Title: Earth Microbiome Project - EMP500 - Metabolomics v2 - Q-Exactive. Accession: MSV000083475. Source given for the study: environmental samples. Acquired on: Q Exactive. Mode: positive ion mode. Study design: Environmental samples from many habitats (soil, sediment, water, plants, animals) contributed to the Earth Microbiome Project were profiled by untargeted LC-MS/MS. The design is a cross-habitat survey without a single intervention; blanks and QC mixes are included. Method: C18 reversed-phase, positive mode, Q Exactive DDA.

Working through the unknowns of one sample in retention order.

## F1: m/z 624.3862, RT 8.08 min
++++ above 50% of base peak: 262.9953 [C8H8O8P+]; 180.9897 [C4H6O6P+]
+++ 15-50%: 235.0005 [C7H8O7P+]; 319.0571 [C12H16O8P+]; 449.1938; 244.9851 [C8H6O7P+]
++ 4-15%: 237.0526 [C8H14O6P+]; 162.9793 [C4H4O5P+]; 375.1200; 219.0052 [C7H8O6P+]; 187.1326 [C10H19O3+]; 293.1147 [C12H22O6P+]; 393.1290; 57.0705 [C4H9+]; 81.0704 [C6H9+]; 524.3290; 298.9845; 461.2595
Assignment: Tentative composition C30H59NO10P+.

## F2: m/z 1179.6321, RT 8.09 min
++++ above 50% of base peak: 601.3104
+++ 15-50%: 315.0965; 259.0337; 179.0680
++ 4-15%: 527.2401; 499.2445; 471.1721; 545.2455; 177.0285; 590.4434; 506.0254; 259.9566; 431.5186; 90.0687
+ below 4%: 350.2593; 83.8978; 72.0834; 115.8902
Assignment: Composition C56H102NaO20P2+; not identified further. Another ion of the same compound would help confirm this. Much of the strong signal is not assigned to this ion.

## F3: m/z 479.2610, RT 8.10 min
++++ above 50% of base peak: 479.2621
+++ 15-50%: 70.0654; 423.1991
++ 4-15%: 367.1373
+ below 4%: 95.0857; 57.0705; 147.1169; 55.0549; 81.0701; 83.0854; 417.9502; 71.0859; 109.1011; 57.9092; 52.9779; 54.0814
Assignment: Losses from the precursor: C4H8 to 423.1991. Fragments with one fitting formula: 147.1169 C11H15+, 109.1011 C8H13+, 95.0857 C7H11+, 83.0854 C6H11+, 81.0701 C6H9+, 71.0859 C5H11+, 70.0654 C4H8N+. Commonly read as 70.0654 (proline immonium), though other structures fit.

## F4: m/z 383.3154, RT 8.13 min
++++ above 50% of base peak: 72.0810; 118.0861; 81.0700 [C6H9+]
+++ 15-50%: 383.3151 [precursor]; 57.0704 [C4H9+]; 109.0648 [C7H9O+]; 169.0131; 95.0856 [C7H11+]; 73.0843; 71.0859 [C5H11+]; 109.1011 [C8H13+]; 127.0751 [C7H11O2+]
++ 4-15%: 83.0857 [C6H11+]; 151.0026; 69.0702 [C5H9+]; 67.0546 [C5H7+]; 119.0897; 85.1014 [C6H13+]
Assignment: Composition C23H43O4+; not identified further. This scan alone may not settle the call.

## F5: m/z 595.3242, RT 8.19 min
++++ above 50% of base peak: 180.9895 [C4H6O6P+]; 99.0076 [C4H3O3+]
+++ 15-50%: 89.0233 [C3H5O3+]; 57.0704 [C4H9+]; 152.9947 [C3H6O5P+]; 162.9791 [C4H4O5P+]
++ 4-15%: 155.0701 [C8H11O3+]; 117.0183 [C4H5O4+]; 237.0520 [C8H14O6P+]; 98.9842 [H4O4P+]; 71.0130 [C3H3O2+]; 173.0805 [C8H13O4+]; 409.1268 [C16H26O10P+]; 145.0859 [C7H13O3+]; 353.0631 [C12H18O10P+]; 199.0006 [C4H8O7P+]
+ below 4%: 253.0468; 134.9834
Assignment: Tentative composition C28H52O11P+.

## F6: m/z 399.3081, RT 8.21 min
++++ above 50% of base peak: 97.0648 [C6H9O+]; 399.3110 [precursor]; 125.0597 [C7H9O2+]; 69.0702 [C5H9+]
+++ 15-50%: 57.0704 [C4H9+]; 95.0855 [C7H11+]; 381.3189; 71.0857 [C5H11+]; 81.0701 [C6H9+]; 143.0701 [C7H11O3+]; 109.1011 [C8H13+]; 85.1010 [C6H13+]; 113.0597 [C6H9O2+]; 67.0546 [C5H7+]; 83.0854 [C6H11+]; 115.0757 [C6H11O2+]; 97.1012 [C7H13+]
++ 4-15%: 85.0648 [C5H9O+]
Assignment: Tentative composition C23H43O5+.

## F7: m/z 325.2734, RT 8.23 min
++++ above 50% of base peak: 121.1011 [C9H13+]; 81.0700 [C6H9+]; 95.0855 [C7H11+]; 135.1167 [C10H15+]; 223.0603; 177.0546; 83.0856 [C6H11+]; 67.0546 [C5H7+]; 233.2261 [C17H29+]; 69.0702 [C5H9+]; 93.0698 [C7H9+]; 107.0855 [C8H11+]; 109.1012 [C8H13+]
+++ 15-50%: 279.2313 [C18H31O2+]; 57.0703 [C4H9+]; 149.1326 [C11H17+]; 243.2100 [C18H27+]; 97.1010 [C7H13+]
Assignment: Likely formula C20H36O3 ([M+H]+, ion C20H37O3+). Class: Fatty Acyls.

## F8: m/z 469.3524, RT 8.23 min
++++ above 50% of base peak: 83.0856 [C6H11+]; 469.3535 [precursor]; 175.0965 [C8H15O4+]
+++ 15-50%: 111.0804 [C7H11O+]; 95.0855 [C7H11+]; 57.0704 [C4H9+]; 71.0858 [C5H11+]; 81.0700 [C6H9+]; 55.0547 [C4H7+]; 85.1012 [C6H13+]; 97.1011 [C7H13+]; 69.0701 [C5H9+]; 157.0860 [C8H13O3+]; 213.1120 [C11H17O4+]
++ 4-15%: 109.1010 [C8H13+]; 67.0545 [C5H7+]; 125.0962 [C8H13O+]; 189.1121 [C9H17O4+]
Assignment: Tentative composition C27H49O6+. Class: Glycerolipids.

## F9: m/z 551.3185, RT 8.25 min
++++ above 50% of base peak: 551.3181 [precursor]
+++ 15-50%: 449.2505 [C23H38NaO7+]
++ 4-15%: 477.2459 [C24H38NaO8+]; 451.2659 [C23H40NaO7+]
+ below 4%: 495.2531; 393.1895; 421.1820 [C20H30NaO8+]; 211.0931 [C9H16NaO4+]; 81.0700; 349.1959; 377.1930; 83.0855; 251.7631; 125.8752; 100.0095
Assignment: Likely formula C28H48O9 ([M+Na]+, ion C28H48NaO9+). Another ion of the same compound would help confirm this.

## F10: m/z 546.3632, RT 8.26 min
++++ above 50% of base peak: 251.0547 [C12H11O6+]; 223.0598 [C11H11O5+]
+++ 15-50%: 269.0655 [C12H13O7+]; 325.1280; 177.0544 [C10H9O3+]; 381.1920; 207.0653 [C11H11O4+]; 179.0697 [C10H11O3+]; 290.2479 [C19H32NO+]; 307.1172
++ 4-15%: 94.0651; 205.0489 [C11H9O4+]; 241.0708 [C11H13O6+]; 195.0652 [C10H11O4+]; 297.1324 [C15H21O6+]; 151.0754 [C9H11O2+]; 279.1223 [C15H19O5+]; 82.0652
Assignment: Likely formula C28H48O9 ([M+NH4]+, ion C28H52NO9+).

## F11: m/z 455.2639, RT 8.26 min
++++ above 50% of base peak: 223.0599 [C11H11O5+]; 251.0549; 177.0545 [C10H9O3+]
+++ 15-50%: 179.0700 [C10H11O3+]; 269.0663 [C12H13O7+]; 205.0496 [C11H9O4+]; 437.3401; 207.0646 [C11H11O4+]; 95.0856 [C7H11+]; 195.0658 [C10H11O4+]; 151.0752 [C9H11O2+]; 107.0853 [C8H11+]
++ 4-15%: 279.1228 [C15H19O5+]; 81.0701 [C6H9+]; 109.1013 [C8H13+]; 121.1011 [C9H13+]; 57.0704 [C4H9+]; 241.0707 [C11H13O6+]
Assignment: Tentative composition C24H39O8+.

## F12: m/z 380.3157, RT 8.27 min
++++ above 50% of base peak: 264.2684 [C18H34N+]; 362.3051 [C23H40NO2+]
+++ 15-50%: 380.3155 [precursor]
++ 4-15%: 252.2685 [C17H34N+]; 302.2841 [C21H36N+]; 98.0600 [C5H8NO+]; 350.3053 [C22H40NO2+]; 265.2523 [C18H33O+]; 79.0544 [C6H7+]; 140.0706 [C7H10NO2+]; 121.1012 [C9H13+]; 116.0706 [C5H10NO2+]; 71.0494 [C4H7O+]; 344.2942 [C23H38NO+]; 81.0700 [C6H9+]; 67.0546 [C5H7+]; 93.0699 [C7H9+]; 99.0440 [C5H7O2+]
Assignment: Tentatively the lipid Cer 23:2;O3 (C23H43NO4, [M+H-H2O]+).

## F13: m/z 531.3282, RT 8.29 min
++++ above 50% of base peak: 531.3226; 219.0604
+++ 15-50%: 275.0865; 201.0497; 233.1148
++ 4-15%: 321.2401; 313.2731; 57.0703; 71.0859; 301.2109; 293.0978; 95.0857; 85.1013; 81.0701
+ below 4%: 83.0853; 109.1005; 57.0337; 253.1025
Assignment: Fragments with one fitting formula: 95.0857 C7H11+, 71.0859 C5H11+, 57.0703 C4H9+.

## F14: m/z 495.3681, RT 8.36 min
++++ above 50% of base peak: 495.3680 [precursor]
+++ 15-50%: 83.0856 [C6H11+]; 97.1011 [C7H13+]; 125.0960 [C8H13O+]; 55.0547 [C4H7+]; 95.0854 [C7H11+]; 189.1117 [C9H17O4+]; 81.0699 [C6H9+]
++ 4-15%: 69.0702 [C5H9+]; 67.0546 [C5H7+]; 121.1013 [C9H13+]; 111.0806 [C7H11O+]; 107.0855 [C8H11+]; 93.0699 [C7H9+]; 175.0973 [C8H15O4+]; 135.1169 [C10H15+]; 227.1283 [C12H19O4+]; 79.0544 [C6H7+]
Assignment: Tentative composition C29H51O6+. Another ion of the same compound would help confirm this.

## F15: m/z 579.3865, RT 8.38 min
++++ above 50% of base peak: 267.1201 [C12H20NaO5+]; 579.3857 [precursor]
+++ 15-50%: 323.1462 [C15H24NaO6+]
++ 4-15%: 313.2730 [C19H37O3+]; 57.0704 [C4H9+]; 71.0858 [C5H11+]; 95.0857 [C7H11+]
+ below 4%: 109.1011; 81.0697; 83.0854; 85.1011; 121.1010
Assignment: Tentative composition C31H56NaO8+.

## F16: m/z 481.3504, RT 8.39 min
++++ above 50% of base peak: 481.3497 [precursor]
+++ 15-50%: 123.0804 [C8H11O+]
++ 4-15%: 95.0856 [C7H11+]; 81.0701 [C6H9+]; 57.0703 [C4H9+]; 71.0857 [C5H11+]
+ below 4%: 141.0907 [C8H13O2+]; 83.0856 [C6H11+]; 109.1011 [C8H13+]; 69.0702 [C5H9+]; 97.0649 [C6H9O+]; 79.0544 [C6H7+]; 207.1016 [C12H15O3+]; 151.0752 [C9H11O2+]; 187.0967 [C9H15O4+]; 169.0849; 85.1012 [C6H13+]; 105.0696 [C8H9+]
Assignment: Tentative composition C28H49O6+. May be an in-source fragment.

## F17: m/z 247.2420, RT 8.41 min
++++ above 50% of base peak: 124.0869; 247.2420 [precursor]
+++ 15-50%: 121.1012 [C9H13+]; 135.1167 [C10H15+]; 81.0700 [C6H9+]; 149.1325 [C11H17+]; 95.0855 [C7H11+]; 107.0854 [C8H11+]; 93.0699 [C7H9+]; 163.1481 [C12H19+]; 109.1012 [C8H13+]; 67.0546 [C5H7+]
++ 4-15%: 177.1637 [C13H21+]; 123.1168 [C9H15+]; 69.0703 [C5H9+]; 79.0543 [C6H7+]; 191.1793 [C14H23+]; 83.0856 [C6H11+]
Assignment: Composition C18H31+; not identified further.
Candidates, with the chance of each: octadeca-7,9,12-trien-6-ol, CCCCCC=CCC=CC=CC(O)CCCCC as [M+H-H2O]+ 0.16; octadeca-9,12,15-trien-8-ol, CCC=CCC=CCC=CC(O)CCCCCCC as [M+H-H2O]+ 0.08; octadeca-3,6,9,12-tetraene, CCC=CCC=CCC=CCC=CCCCCC as [M+H]+ 0.06; not listed 0.70

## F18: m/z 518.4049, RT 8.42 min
++++ above 50% of base peak: 313.2735 [C19H37O3+]; 227.1277 [C12H19O4+]; 245.1382 [C12H21O5+]
+++ 15-50%: 125.0960 [C8H13O+]; 189.1120 [C9H17O4+]; 97.1012 [C7H13+]; 483.3673 [C28H51O6+]; 123.1168 [C9H15+]; 57.0703 [C4H9+]; 83.0857 [C6H11+]; 71.0858 [C5H11+]
++ 4-15%: 67.0546 [C5H7+]; 171.1014 [C9H15O3+]; 81.0700 [C6H9+]; 85.1012 [C6H13+]; 95.0855 [C7H11+]; 107.0856 [C8H11+]; 55.0547 [C4H7+]
Assignment: Tentative composition C28H56NO7+.

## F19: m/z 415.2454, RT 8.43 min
++++ above 50% of base peak: 415.2449 [precursor]
+++ 15-50%: 119.0855 [C9H11+]
++ 4-15%: 309.2785
+ below 4%: 97.1012 [C7H13+]; 125.0959 [C8H13O+]; 81.0698 [C6H9+]; 189.1122 [C9H17O4+]; 107.0852 [C8H11+]; 109.1008 [C8H13+]; 83.0857 [C6H11+]; 95.0855 [C7H11+]; 289.2041; 93.0701 [C7H9+]; 69.0701 [C5H9+]; 57.0702 [C4H9+]; 55.0545 [C4H7+]; 196.9428; 318.7681
Assignment: Tentative composition C23H36NaO5+. Another ion of the same compound would help confirm this.

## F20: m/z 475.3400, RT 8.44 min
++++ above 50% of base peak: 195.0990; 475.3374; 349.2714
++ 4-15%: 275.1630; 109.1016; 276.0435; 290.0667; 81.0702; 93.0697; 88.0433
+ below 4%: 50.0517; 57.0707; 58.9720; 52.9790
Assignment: Fragments with one fitting formula: 109.1016 C8H13+. Candidate ion formulas, none certain: C27H48NaO5+, score 0.09.

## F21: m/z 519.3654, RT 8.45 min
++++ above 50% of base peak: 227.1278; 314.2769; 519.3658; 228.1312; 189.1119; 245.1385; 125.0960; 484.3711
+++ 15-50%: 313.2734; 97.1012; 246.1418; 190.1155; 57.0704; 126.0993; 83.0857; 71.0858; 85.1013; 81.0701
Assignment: Fragments with one fitting formula: 125.0960 C8H13O+, 97.1012 C7H13+, 85.1013 C6H13+, 83.0857 C6H11+, 81.0701 C6H9+, 71.0858 C5H11+.

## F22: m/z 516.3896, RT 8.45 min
++++ above 50% of base peak: 313.2734 [C19H37O3+]; 123.0803 [C8H11O+]; 243.1224 [C12H19O5+]; 481.3526 [C28H49O6+]
+++ 15-50%: 95.0855 [C7H11+]; 187.0962 [C9H15O4+]; 151.0749 [C9H11O2+]; 81.0700 [C6H9+]; 141.0910 [C8H13O2+]; 57.0703 [C4H9+]
++ 4-15%: 71.0859 [C5H11+]; 105.0699 [C8H9+]; 85.1012 [C6H13+]; 169.0858 [C9H13O3+]; 83.0856 [C6H11+]; 99.0442 [C5H7O2+]; 109.1010 [C8H13+]; 79.0542 [C6H7+]
Assignment: Tentative composition C28H54NO7+.

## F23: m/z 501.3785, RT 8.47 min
++++ above 50% of base peak: 227.1276 [C12H19O4+]; 125.0961 [C8H13O+]; 189.1120 [C9H17O4+]; 483.3674 [C28H51O6+]; 313.2741 [C19H37O3+]; 97.1011 [C7H13+]; 245.1380 [C12H21O5+]
+++ 15-50%: 57.0704 [C4H9+]; 71.0859 [C5H11+]; 83.0858 [C6H11+]; 95.0856 [C7H11+]; 81.0701 [C6H9+]; 55.0547 [C4H7+]; 85.1012 [C6H13+]; 67.0546 [C5H7+]; 107.0854 [C8H11+]
++ 4-15%: 171.1016 [C9H15O3+]; 109.1011 [C8H13+]
Assignment: Tentative composition C28H53O7+.

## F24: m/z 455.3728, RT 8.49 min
++++ above 50% of base peak: 97.1012 [C7H13+]; 455.3737 [precursor]; 125.0960 [C8H13O+]; 57.0704 [C4H9+]; 83.0856 [C6H11+]; 55.0547 [C4H7+]; 95.0855 [C7H11+]; 71.0858 [C5H11+]; 81.0700 [C6H9+]
+++ 15-50%: 251.0547; 85.1013 [C6H13+]; 107.0854 [C8H11+]; 109.1011 [C8H13+]; 79.0543 [C6H7+]; 71.0494 [C4H7O+]; 67.0546 [C5H7+]; 151.0751 [C9H11O2+]; 239.2370 [C16H31O+]
Assignment: Tentative composition C27H51O5+. Class: Glycerolipids.

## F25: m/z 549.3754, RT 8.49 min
++++ above 50% of base peak: 549.3753 [precursor]
+++ 15-50%: 211.0941 [C9H16NaO4+]
++ 4-15%: 339.2892 [C21H39O3+]; 83.0855 [C6H11+]; 267.1183; 95.0853 [C7H11+]
+ below 4%: 81.0698 [C6H9+]; 97.1011 [C7H13+]; 57.0703 [C4H9+]; 109.1012 [C8H13+]; 69.0701 [C5H9+]; 67.0547 [C5H7+]; 111.1167 [C8H15+]; 121.1011 [C9H13+]; 211.7540; 165.9439; 93.0691 [C7H9+]; 81.9865
Assignment: Tentative composition C30H54NaO7+.
